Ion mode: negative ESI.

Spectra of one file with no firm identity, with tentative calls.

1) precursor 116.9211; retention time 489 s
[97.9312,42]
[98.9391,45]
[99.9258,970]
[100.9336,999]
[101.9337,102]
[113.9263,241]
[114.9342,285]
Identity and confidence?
Reads as inorganic or metal-containing ion.

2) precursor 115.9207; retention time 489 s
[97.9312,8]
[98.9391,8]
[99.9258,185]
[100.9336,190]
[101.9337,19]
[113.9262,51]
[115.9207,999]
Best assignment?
Reads as inorganic or metal-containing ion.

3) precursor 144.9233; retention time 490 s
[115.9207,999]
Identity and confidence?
Reads as inorganic or metal-containing ion.

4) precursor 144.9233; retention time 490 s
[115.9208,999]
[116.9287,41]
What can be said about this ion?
Reads as inorganic or metal-containing ion.

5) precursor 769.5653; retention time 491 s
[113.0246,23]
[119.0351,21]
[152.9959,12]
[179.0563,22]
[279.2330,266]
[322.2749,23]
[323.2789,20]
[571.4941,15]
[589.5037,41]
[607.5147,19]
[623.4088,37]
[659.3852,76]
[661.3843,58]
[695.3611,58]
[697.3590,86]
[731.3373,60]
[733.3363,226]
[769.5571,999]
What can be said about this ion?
The ion is C43H78NO10-. What was isolated is the M+1 isotope of that ion.

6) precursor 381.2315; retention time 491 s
[96.9601,70] HO4S-
[97.9313,12]
[113.9262,8]
[114.9340,20]
[122.9752,5] C2H3O4S-
[337.2398,8]
[381.2335,999] C18H37O6S- precursor
What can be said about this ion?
C18H37O6S-; most likely C18H38O6S as [M-H]-. No structure assigned.

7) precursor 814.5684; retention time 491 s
[59.0135,351] C2H3O2-
[71.0136,389] C3H3O2-
[78.9589,999]
[89.0243,345] C3H5O3-
[99.9257,154]
[101.0243,162] C4H5O3-
[119.0348,150] C4H7O4-
[152.9957,267]
[179.8919,171]
[196.8947,270]
[255.2328,203] C16H31O2-
[279.2327,206] C18H31O2-
[588.5009,190] C37H66NO4-
[768.5630,896] C43H78NO10-
Identity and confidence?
Best ion formula, uncertain: C44H80NO12-. This scan alone may not settle the call.

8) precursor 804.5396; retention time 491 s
[59.0135,149] C2H3O2-
[71.0136,216] C3H3O2-
[78.9589,187] CClO2-
[89.0243,221] C3H5O3-
[101.0245,132] C4H5O3-
[119.0350,148] C4H7O4-
[179.0564,116] C6H11O6-
[588.5009,137] C37H66NO4-
[768.5639,999] C43H78NO10-
[804.5439,288] C43H79ClNO10- precursor
What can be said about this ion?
Likely the lipid HexCer 37:3;O4 (C43H79NO10, [M+Cl]-).

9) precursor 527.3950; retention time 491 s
[96.9600,139]
[97.0659,116] C6H9O-
[99.9258,400]
[115.9207,693]
[116.9285,476]
[123.0816,72] C8H11O-
[125.0972,999] C8H13O-
[187.0977,303] C9H15O4-
[243.1236,178] C12H19O5-
[261.1344,188] C12H21O6-
[283.2642,623] C18H35O2-
[527.3964,566] C30H55O7- precursor
What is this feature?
Best ion formula, uncertain: C30H55O7-.

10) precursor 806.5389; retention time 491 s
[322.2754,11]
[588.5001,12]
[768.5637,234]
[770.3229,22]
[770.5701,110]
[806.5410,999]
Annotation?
Tentatively the lipid HexCer 37:3;O4 (C43H79NO10, [M+Cl]-). What was isolated is the M+2 isotope of that ion.

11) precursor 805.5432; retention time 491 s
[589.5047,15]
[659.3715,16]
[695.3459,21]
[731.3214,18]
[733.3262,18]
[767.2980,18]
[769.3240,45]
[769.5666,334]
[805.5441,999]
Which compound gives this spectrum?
Best ion formula, uncertain: C43H79ClNO10-. What was isolated is the M+1 isotope of that ion.

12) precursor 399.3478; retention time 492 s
[59.0135,75] C2H3O2-
[72.9930,80] C2HO3-
[399.3480,999] C24H47O4- precursor
Best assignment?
Best ion formula, uncertain: C24H47O4-.

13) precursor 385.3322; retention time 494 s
[72.9929,134] C2HO3-
[75.0086,22] C2H3O3-
[385.3326,999] C23H45O4- precursor
Which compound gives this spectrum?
C23H45O4-; most likely C23H46O4 as [M-H]-. No structure assigned. Class: Fatty Acyls.
Chance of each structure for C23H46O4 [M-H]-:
CCCCCCCCCCCCCCCCCCCCC(O)C(O)C(=O)O (in silico): 0.14
CC(C)CCCC(C)CCCC(C)CCCC(C)CCC(O)C(O)C(=O)O (in silico): 0.05
not listed: 0.81

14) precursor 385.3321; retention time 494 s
[72.9929,397] C2HO3-
[75.0086,38] C2H3O3-
[385.3327,999] C23H45O4- precursor
Annotation?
C23H45O4-; most likely C23H46O4 as [M-H]-. No structure assigned. Class: Fatty Acyls.
Chance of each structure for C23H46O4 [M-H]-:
CCCCCCCCCCCCCCCCCCCCC(O)C(O)C(=O)O (in silico): 0.14
CC(C)CCCC(C)CCCC(C)CCCC(C)CCC(O)C(O)C(=O)O (in silico): 0.05
not listed: 0.81

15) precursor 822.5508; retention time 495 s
[59.0135,95] C2H3O2-
[71.0136,98] C3H3O2-
[89.0243,166] C3H5O3-
[101.0244,110] C4H5O3-
[113.0245,53] C5H5O3-
[119.0350,111] C4H7O4-
[179.0564,39] C6H11O6-
[253.2540,28] C17H33O-
[299.2589,26] C18H35O3-
[588.5001,84]
[606.5108,37] C37H68NO5-
[768.5638,134] C43H78NO10-
[786.5756,47] C43H80NO11-
[822.5498,999] C43H81ClNO11- precursor
Best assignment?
Best ion formula, uncertain: C43H81ClNO11-. Another ion of the same compound would help confirm this.
